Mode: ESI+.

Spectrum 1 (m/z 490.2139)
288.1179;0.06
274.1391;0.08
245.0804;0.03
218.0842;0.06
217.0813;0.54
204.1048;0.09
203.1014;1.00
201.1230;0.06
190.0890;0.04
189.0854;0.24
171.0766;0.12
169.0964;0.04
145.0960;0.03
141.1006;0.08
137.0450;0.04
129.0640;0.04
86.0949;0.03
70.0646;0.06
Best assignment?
Ion formula probably C19H32N5O10+. (p = 0.69). Elutes at 0.4 min.
Assigned peaks: 217.0813 C8H13N2O5+ | 203.1014 C8H15N2O4+ | 201.1230 C9H17N2O3+ | 189.0854 C7H13N2O4+ | 171.0766 C10H9N3+• | 169.0964 C8H13N2O2+ | 141.1006 C7H13N2O+ | 70.0646 C4H8N+

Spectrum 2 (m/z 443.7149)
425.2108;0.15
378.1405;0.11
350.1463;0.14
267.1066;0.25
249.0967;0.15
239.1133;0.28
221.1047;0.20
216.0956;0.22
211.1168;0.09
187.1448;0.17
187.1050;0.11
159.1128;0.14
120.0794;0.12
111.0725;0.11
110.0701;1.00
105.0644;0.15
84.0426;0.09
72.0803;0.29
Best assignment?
Small ions: 105.0644 C3H9N2O2+, 72.0803 C4H10N+. Elutes at 0.7 min.

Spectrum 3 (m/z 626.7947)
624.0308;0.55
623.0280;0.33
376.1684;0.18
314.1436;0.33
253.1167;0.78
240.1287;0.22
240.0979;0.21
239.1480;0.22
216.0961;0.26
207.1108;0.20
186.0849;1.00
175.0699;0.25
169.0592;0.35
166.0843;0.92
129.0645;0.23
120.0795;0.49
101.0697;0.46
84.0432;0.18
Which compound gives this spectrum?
Small ions: 129.0645 C5H9N2O2+, 101.0697 C4H9N2O+, 84.0432 C4H6NO+. Elutes at 0.9 min.

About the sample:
Source: Mus musculus
Instrument: impact
Preparation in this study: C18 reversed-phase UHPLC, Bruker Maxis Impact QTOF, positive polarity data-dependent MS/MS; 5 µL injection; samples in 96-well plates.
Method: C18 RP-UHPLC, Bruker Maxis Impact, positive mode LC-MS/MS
Tags: GNPS, Metabolomics, mus musculus
Repository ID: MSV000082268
